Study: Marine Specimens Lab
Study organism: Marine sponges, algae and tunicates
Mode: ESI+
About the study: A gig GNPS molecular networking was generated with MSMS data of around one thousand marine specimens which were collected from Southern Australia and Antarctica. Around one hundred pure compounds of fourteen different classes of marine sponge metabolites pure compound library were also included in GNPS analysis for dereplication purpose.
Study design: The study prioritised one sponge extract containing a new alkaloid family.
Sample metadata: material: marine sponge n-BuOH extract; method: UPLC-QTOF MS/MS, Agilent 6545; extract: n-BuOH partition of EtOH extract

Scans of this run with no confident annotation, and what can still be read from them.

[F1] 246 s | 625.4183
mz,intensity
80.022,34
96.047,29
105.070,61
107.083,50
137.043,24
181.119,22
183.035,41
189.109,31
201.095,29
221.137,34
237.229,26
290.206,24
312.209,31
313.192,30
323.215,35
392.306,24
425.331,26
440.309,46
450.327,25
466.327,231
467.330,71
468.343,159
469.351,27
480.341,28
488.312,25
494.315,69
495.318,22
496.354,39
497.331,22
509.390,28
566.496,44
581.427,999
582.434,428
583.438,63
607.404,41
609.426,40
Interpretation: Tentative composition C35H58N2NaO6+. This ion alone may not settle the call. Confidence 0.84.
Assigned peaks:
- 105.070 = C8H9+
- 581.427 = C34H58N2NaO4+ loss of CO2
- 607.404 = C35H56N2NaO5+ loss of H2O

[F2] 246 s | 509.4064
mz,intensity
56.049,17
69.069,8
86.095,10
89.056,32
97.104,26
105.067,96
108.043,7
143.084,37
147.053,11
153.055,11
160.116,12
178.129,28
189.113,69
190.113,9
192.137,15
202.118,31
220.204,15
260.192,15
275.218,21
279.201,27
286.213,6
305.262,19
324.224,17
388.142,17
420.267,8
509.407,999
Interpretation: By mass alone: 86.095 C5H12N+, 69.069 C5H9+, 56.049 C3H6N+.

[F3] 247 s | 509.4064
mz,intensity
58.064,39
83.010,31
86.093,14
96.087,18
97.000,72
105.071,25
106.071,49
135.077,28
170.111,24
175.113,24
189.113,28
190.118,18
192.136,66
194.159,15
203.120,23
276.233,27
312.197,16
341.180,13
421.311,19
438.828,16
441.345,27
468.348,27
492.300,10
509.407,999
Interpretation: Precursor loses C5H8 to 441.345. By mass alone: 105.071 C8H9+, 58.064 C3H8N+.

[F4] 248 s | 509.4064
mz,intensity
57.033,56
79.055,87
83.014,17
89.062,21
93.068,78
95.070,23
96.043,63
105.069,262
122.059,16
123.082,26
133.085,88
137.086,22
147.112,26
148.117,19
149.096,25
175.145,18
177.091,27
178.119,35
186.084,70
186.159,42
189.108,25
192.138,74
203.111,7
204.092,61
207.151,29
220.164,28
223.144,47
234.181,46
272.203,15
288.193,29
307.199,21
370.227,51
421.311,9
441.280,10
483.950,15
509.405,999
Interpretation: By mass alone: 83.014 C4H3O2+, 79.055 C6H7+, 57.033 C3H5O+.

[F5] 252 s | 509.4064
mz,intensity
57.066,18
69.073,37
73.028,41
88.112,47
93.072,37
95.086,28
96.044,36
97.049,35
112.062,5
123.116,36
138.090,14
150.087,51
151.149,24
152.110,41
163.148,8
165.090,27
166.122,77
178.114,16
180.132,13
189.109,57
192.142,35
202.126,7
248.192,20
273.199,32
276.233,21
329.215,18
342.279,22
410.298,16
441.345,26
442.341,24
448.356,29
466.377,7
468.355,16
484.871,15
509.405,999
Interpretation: Precursor loses C5H8 to 441.345. By mass alone: 163.148 C12H19+, 95.086 C7H11+, 88.112 C5H14N+, 73.028 C3H5O2+.

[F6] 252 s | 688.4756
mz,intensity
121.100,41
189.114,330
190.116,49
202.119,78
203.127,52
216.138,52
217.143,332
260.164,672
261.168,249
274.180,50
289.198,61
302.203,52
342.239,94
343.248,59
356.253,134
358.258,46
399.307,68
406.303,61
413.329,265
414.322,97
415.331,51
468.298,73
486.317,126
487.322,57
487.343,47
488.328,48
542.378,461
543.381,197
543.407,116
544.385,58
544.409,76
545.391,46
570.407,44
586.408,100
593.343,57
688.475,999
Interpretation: Candidate ion formulas, none certain: C40H66NO8+ 0.20.

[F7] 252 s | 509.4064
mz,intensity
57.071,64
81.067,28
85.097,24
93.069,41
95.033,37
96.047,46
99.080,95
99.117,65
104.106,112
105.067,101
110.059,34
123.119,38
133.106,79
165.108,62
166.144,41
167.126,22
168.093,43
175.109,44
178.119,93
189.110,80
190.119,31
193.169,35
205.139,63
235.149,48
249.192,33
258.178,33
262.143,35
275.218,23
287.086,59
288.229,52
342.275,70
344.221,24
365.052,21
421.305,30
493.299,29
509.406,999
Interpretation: By mass alone: 104.106 C5H14NO+, 99.117 C7H15+.

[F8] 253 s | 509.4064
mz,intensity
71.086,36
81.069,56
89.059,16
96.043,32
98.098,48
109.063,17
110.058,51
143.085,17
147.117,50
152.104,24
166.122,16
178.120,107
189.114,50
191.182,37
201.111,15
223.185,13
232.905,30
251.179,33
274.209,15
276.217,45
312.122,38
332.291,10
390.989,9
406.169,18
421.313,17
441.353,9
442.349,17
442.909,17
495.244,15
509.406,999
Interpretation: By mass alone: 147.117 C11H15+, 143.085 C11H11+, 98.098 C6H12N+, 89.059 C4H9O2+, 71.086 C5H11+.

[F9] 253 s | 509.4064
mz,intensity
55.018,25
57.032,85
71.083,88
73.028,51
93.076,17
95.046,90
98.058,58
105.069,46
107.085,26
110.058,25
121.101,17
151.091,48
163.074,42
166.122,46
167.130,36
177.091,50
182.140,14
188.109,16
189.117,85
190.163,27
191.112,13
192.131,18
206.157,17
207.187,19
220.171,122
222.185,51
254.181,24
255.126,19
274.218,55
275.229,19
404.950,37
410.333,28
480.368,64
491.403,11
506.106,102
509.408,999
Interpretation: By mass alone: 107.085 C8H11+, 73.028 C3H5O2+, 57.032 C3H5O+, 55.018 C3H3O+.

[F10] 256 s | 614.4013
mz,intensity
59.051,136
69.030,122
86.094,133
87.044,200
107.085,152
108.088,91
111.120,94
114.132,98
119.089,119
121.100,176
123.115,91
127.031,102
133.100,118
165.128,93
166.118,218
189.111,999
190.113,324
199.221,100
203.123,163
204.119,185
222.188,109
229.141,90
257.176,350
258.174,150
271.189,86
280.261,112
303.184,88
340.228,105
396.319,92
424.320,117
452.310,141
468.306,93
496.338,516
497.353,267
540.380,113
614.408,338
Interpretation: By mass alone: 107.085 C8H11+, 87.044 C4H7O2+.

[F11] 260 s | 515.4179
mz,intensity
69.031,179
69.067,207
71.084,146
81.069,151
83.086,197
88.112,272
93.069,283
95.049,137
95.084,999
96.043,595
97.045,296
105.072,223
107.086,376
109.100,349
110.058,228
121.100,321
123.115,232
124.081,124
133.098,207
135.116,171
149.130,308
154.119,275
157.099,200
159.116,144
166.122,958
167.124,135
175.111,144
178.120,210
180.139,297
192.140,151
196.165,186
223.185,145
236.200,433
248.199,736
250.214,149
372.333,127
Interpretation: By mass alone: 107.086 C8H11+, 88.112 C5H14N+, 83.086 C6H11+, 71.084 C5H11+.

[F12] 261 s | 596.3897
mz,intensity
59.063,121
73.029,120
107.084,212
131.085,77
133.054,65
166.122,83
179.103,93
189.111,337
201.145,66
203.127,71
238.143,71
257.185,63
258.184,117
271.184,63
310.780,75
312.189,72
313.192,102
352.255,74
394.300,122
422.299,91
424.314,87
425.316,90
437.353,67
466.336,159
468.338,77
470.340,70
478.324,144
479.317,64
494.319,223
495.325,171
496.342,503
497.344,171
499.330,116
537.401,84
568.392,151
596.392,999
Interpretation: Precursor loses CO to 568.392. By mass alone: 73.029 C3H5O2+.

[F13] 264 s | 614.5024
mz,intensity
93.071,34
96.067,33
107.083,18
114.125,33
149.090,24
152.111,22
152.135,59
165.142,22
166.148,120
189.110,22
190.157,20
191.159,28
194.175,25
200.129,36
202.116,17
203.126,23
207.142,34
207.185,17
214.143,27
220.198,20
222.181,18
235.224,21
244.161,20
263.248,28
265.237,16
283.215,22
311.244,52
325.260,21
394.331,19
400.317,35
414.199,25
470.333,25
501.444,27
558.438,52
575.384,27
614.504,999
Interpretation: Precursor loses C4H8 to 558.438. By mass alone: 93.071 C7H9+.

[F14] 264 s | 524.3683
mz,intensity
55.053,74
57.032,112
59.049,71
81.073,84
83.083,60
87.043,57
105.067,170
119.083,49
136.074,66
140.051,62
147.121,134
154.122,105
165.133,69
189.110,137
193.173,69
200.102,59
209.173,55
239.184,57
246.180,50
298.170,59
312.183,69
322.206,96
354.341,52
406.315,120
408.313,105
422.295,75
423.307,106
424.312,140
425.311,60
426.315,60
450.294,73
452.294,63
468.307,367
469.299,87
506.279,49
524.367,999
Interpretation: Precursor loses C4H8 to 468.307. By mass alone: 87.043 C4H7O2+, 59.049 C3H7O+, 57.032 C3H5O+, 55.053 C4H7+.

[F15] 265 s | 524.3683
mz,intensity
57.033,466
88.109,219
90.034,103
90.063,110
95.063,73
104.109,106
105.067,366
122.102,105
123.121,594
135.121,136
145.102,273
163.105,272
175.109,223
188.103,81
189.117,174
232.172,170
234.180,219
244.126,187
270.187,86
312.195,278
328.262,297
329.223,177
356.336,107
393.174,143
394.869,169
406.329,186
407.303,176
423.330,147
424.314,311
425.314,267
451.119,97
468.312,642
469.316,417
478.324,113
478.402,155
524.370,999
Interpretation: By mass alone: 145.102 C11H13+, 57.033 C3H5O+.

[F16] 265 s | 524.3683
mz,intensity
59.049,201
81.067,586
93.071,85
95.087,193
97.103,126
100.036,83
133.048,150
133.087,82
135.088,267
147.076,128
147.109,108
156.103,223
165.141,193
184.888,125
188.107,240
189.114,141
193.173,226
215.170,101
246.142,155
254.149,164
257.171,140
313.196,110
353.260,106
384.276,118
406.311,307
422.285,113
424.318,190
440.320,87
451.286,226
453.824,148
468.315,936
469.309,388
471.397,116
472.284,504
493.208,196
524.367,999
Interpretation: By mass alone: 156.103 C8H14NO2+, 95.087 C7H11+, 93.071 C7H9+, 59.049 C3H7O+.
